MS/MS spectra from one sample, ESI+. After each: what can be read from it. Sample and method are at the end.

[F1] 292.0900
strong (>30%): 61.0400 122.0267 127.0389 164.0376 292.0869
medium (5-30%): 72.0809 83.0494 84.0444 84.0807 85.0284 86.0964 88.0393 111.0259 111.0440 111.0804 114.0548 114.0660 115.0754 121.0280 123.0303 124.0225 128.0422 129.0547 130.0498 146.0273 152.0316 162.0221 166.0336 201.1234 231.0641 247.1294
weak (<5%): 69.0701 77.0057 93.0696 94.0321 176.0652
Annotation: By mass alone: 130.0498 C5H8NO3+, 129.0547 C6H9O3+, 127.0389 C6H7O3+, 115.0754 C6H11O2+, 114.0660 C4H8N3O+, 114.0548 C5H8NO2+, 111.0804 C7H11O+, 111.0440 C6H7O2+, 88.0393 C3H6NO2+, 86.0964 C5H12N+, 85.0284 C4H5O2+, 84.0807 C5H10N+, 84.0444 C4H6NO+, 83.0494 C5H7O+, 72.0809 C4H10N+, 69.0701 C5H9+. Eluted at 0.7 min.

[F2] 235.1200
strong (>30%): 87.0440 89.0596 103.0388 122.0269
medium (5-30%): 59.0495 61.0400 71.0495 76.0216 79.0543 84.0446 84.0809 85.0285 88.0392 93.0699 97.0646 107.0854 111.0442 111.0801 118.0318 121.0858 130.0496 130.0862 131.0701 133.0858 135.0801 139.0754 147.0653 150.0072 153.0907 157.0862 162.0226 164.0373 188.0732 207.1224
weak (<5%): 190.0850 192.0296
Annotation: By mass alone: 157.0862 C8H13O3+, 130.0862 C6H12NO2+, 111.0801 C7H11O+, 107.0854 C8H11+, 97.0646 C6H9O+, 93.0699 C7H9+, 89.0596 C4H9O2+, 88.0392 C3H6NO2+, 87.0440 C4H7O2+, 85.0285 C4H5O2+, 84.0809 C5H10N+, 84.0446 C4H6NO+, 79.0543 C6H7+, 71.0495 C4H7O+, 59.0495 C3H7O+. Often a marker: 89.0596 (polyethylene glycol unit); isomers are possible. Eluted at 0.8 min.

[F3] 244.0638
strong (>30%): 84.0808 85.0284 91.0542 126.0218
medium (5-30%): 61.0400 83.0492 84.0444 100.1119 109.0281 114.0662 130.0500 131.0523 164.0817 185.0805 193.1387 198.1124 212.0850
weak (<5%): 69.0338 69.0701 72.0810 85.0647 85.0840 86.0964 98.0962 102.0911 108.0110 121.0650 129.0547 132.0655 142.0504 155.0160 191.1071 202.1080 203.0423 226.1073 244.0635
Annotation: [M+H]+ of C10H13NO4S; best candidate, uncertain: phenylacetyltaurine, O=C(Cc1ccccc1)NCCS(=O)(=O)O. Eluted at 1.0 min.
Peaks: 83.0492: C5H7O+ (C5H7NO3S lost); 84.0444: C4H6NO+ (C6H8O3S lost); 84.0808: C5H10N+ (C5H4O4S lost); 85.0284: C4H5O2+ (C6H9NO2S lost); 91.0542: C7H7+ (C3H7NO4S lost); 109.0281: C6H5O2+ (C4H9NO2S lost); 126.0218: C2H8NO3S+ (C8H6O lost); 130.0500: C5H8NO3+ (C5H6OS lost); 131.0523: C6H11OS+ (C4H3NO3 lost); 132.0655: C5H10NO3+ (C5H4OS lost); 185.0805: C9H13O4+ (CHNS lost); 244.0635: precursor
Possible structures for C10H13NO4S [M+H]+ (probability): 0.57 phenylacetyltaurine, O=C(Cc1ccccc1)NCCS(=O)(=O)O; 0.43 something else

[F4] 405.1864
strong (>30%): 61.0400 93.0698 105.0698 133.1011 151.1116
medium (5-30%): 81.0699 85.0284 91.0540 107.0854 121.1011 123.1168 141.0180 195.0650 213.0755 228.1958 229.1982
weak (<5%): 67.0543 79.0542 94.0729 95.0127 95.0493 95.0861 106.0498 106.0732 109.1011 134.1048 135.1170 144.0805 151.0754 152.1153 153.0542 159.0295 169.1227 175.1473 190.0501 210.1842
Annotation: Formula candidates: C17H29N2O9+ 0.72. Under C17H29N2O9+: fragment formulas: 228.1958 C13H26NO2+, 213.0755 C10H13O5+, 195.0650 C10H11O4+, 151.1116 C10H15O+, 151.0754 C9H11O2+, 141.0180 C6H5O4+, 133.1011 C10H13+, 123.1168 C9H15+, 121.1011 C9H13+, 107.0854 C8H11+, 105.0698 C8H9+, 93.0698 C7H9+, 91.0540 C7H7+, 85.0284 C4H5O2+, 81.0699 C6H9+. Eluted at 1.2 min.

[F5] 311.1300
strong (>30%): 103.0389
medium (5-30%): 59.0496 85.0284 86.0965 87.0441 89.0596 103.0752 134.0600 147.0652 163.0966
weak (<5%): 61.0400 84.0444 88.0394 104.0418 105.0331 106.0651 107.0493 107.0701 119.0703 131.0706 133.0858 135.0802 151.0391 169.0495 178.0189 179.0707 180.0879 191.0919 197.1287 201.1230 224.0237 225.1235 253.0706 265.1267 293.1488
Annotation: Formula candidates: C16H23O4S+ 0.18. By mass alone: 147.0652 C6H11O4+, 103.0752 C5H11O2+, 103.0389 C4H7O3+, 89.0596 C4H9O2+, 87.0441 C4H7O2+, 86.0965 C5H12N+, 85.0284 C4H5O2+, 59.0496 C3H7O+. Eluted at 1.2 min.

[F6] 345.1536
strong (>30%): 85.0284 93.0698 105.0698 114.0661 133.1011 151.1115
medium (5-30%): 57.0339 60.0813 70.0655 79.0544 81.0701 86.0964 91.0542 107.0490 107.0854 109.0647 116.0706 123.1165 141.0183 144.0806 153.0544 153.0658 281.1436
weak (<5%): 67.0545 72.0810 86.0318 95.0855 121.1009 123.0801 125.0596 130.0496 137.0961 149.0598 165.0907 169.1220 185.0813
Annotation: C16H25O8+; most likely C16H24O8 as [M+H]+. No structure assigned. Eluted at 1.2 min.
Peaks: 57.0339: C3H5O+; 67.0545: C5H7+; 79.0544: C6H7+; 81.0701: C6H9+; 85.0284: C4H5O2+; 91.0542: C7H7+; 93.0698: C7H9+; 105.0698: C8H9+; 107.0490: C7H7O+; 107.0854: C8H11+; 109.0647: C7H9O+; 123.0801: C8H11O+; 123.1165: C9H15+; 133.1011: C10H13+; 141.0183: C6H5O4+; 151.1115: C10H15O+ (C6H10O7 lost); 153.0544: C8H9O3+ (C8H16O5 lost); 165.0907: C10H13O2+ (C6H12O6 lost)

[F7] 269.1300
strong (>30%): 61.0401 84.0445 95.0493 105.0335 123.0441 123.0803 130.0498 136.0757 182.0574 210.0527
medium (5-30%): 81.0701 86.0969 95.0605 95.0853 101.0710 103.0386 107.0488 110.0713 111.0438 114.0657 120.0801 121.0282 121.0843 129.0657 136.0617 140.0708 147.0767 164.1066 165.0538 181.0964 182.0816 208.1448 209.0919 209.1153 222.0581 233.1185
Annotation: By mass alone: 164.1066 C10H14NO+, 147.0767 C5H11N2O3+, 136.0757 C8H10NO+, 136.0617 C5H6N5+, 129.0657 C5H9N2O2+, 123.0803 C8H11O+, 123.0441 C7H7O2+, 120.0801 C8H10N+, 111.0438 C6H7O2+, 107.0488 C7H7O+, 101.0710 C4H9N2O+, 95.0853 C7H11+, 95.0605 C5H7N2+, 95.0493 C6H7O+, 86.0969 C5H12N+, 84.0445 C4H6NO+, 81.0701 C6H9+. Often a marker: 136.0757 (tyrosine immonium), 84.0445 (glutamate or glutamine fragment); isomers are possible. Eluted at 1.3 min.

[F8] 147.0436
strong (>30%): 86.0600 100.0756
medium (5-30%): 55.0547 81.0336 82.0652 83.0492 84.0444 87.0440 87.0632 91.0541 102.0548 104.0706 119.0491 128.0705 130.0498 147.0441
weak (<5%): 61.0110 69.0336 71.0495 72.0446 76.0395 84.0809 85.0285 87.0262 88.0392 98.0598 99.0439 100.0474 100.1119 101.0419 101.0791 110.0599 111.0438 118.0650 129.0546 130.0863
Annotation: Composition C9H7O2+; not identified further. Much of the strong signal is not assigned to this ion. Eluted at 1.4 min.

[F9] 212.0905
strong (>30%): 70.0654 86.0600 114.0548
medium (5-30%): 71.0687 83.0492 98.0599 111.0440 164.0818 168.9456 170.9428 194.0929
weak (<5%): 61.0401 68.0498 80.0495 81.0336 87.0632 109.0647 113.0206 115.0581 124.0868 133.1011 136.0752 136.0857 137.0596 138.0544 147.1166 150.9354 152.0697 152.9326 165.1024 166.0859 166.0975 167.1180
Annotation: By mass alone: 114.0548 C5H8NO2+, 111.0440 C6H7O2+, 98.0599 C5H8NO+, 86.0600 C4H8NO+, 83.0492 C5H7O+, 70.0654 C4H8N+. Often a marker: 70.0654 (proline immonium); isomers are possible. Eluted at 1.4 min.

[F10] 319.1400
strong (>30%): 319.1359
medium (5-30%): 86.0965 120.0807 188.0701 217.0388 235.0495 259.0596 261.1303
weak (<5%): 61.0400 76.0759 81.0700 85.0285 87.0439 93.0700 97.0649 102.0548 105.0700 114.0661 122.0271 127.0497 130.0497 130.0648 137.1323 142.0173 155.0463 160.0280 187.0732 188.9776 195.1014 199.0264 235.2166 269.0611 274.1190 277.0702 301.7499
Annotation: Precursor loses CH3NO to 274.1190. By mass alone: 137.1323 C10H17+, 130.0648 C9H8N+, 130.0497 C5H8NO3+, 127.0497 C5H7N2O2+, 120.0807 C8H10N+, 114.0661 C4H8N3O+, 105.0700 C8H9+, 102.0548 C4H8NO2+, 97.0649 C6H9O+, 93.0700 C7H9+, 87.0439 C4H7O2+, 86.0965 C5H12N+, 85.0285 C4H5O2+, 81.0700 C6H9+, 76.0759 C3H10NO+. Often a marker: 120.0807 (phenylalanine immonium), 86.0965 (leucine or isoleucine immonium); isomers are possible. Eluted at 1.8 min.

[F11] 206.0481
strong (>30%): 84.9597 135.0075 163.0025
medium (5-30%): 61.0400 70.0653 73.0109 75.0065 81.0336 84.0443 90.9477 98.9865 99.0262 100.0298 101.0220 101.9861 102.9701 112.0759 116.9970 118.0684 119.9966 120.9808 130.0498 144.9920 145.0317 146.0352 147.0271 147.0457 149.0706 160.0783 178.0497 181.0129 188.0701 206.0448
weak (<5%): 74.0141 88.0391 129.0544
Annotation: Best ion formula, uncertain: C7H12NO4S+. Another ion of the same compound would help confirm this. Much of the strong signal is not assigned to this ion. Eluted at 1.8 min.

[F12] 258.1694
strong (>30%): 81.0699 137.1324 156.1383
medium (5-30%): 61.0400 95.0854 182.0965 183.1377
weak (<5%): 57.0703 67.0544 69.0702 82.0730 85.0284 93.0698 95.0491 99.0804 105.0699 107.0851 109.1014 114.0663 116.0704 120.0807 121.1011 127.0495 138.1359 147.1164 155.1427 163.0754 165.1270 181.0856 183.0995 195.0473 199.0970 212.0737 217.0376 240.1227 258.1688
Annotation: C13H24NO4+; most likely C13H23NO4 as [M+H]+. No structure assigned. Class: Carboxylic acids and derivatives. Eluted at 1.8 min.
Peaks: 69.0702: C5H9+ (C8H15NO4 lost); 81.0699: C6H9+ (C7H15NO4 lost); 95.0854: C7H11+ (C6H13NO4 lost); 137.1324: C10H17+ (C3H7NO4 lost); 156.1383: C9H18NO+ (C4H6O3 lost); 183.1377: C11H19O2+ (C2H5NO2 lost); 258.1688: precursor

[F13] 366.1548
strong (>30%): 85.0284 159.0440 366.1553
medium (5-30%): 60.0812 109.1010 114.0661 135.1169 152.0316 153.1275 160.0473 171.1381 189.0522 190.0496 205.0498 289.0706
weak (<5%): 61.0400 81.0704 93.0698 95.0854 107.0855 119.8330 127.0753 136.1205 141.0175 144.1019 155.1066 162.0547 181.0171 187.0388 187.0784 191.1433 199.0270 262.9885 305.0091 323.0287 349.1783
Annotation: C18H24NO7+; most likely C18H23NO7 as [M+H]+. No structure assigned. Eluted at 2.0 min.
Peaks: 60.0812: C3H10N+; 85.0284: C4H5O2+; 95.0854: C7H11+; 109.1010: C8H13+; 127.0753: C7H11O2+; 135.1169: C10H15+; 144.1019: C7H14NO2+; 153.1275: C10H17O+; 155.1066: C9H15O2+; 159.0440: C10H7O2+; 171.1381: C10H19O2+ (C8H5NO5 lost); 190.0496: C10H8NO3+ (C8H16O4 lost); 205.0498: C11H9O4+ (C7H15NO3 lost); 289.0706: C15H13O6+ (C3H11NO lost); 366.1553: precursor

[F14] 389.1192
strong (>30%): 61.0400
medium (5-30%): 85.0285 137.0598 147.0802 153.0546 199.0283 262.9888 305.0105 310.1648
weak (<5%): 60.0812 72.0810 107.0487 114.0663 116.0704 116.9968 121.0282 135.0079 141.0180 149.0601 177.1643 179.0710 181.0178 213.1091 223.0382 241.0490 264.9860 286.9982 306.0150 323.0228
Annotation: By mass alone: 153.0546 C8H9O3+, 137.0598 C8H9O2+, 85.0285 C4H5O2+. Eluted at 2.0 min.

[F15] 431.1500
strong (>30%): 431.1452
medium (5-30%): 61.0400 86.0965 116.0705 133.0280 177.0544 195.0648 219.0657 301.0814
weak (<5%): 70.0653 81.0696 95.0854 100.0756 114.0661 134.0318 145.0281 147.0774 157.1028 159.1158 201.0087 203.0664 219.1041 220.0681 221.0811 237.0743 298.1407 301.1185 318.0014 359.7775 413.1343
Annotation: By mass alone: 116.0705 C5H10NO2+, 114.0661 C4H8N3O+, 100.0756 C5H10NO+, 95.0854 C7H11+, 86.0965 C5H12N+, 70.0653 C4H8N+. Often a marker: 86.0965 (leucine or isoleucine immonium); isomers are possible. Eluted at 2.1 min.

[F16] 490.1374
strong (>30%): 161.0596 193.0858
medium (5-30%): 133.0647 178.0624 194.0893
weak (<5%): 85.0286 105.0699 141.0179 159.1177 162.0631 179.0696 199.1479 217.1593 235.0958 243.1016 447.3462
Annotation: Best ion formula, uncertain: C20H28NO11S+. Eluted at 2.1 min.
Peaks: 133.0647: C9H9O+; 161.0596: C10H9O2+; 178.0624: C10H10O3+•; 193.0858: C11H13O3+

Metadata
Species: Homo sapiens
Mass spectrometer: Q Exactive
Preparation in this study: Urine analyzed by C18 reversed-phase UHPLC on a Q Exactive mass spectrometer in positive ionization mode.
Study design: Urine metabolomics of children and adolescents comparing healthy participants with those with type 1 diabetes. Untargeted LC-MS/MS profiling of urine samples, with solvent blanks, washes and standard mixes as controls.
Clinical group: type 1 diabetes
Material: urine
Method: C18 RP-UHPLC positive mode, Q Exactive
Study: SEED Grants - - Urine
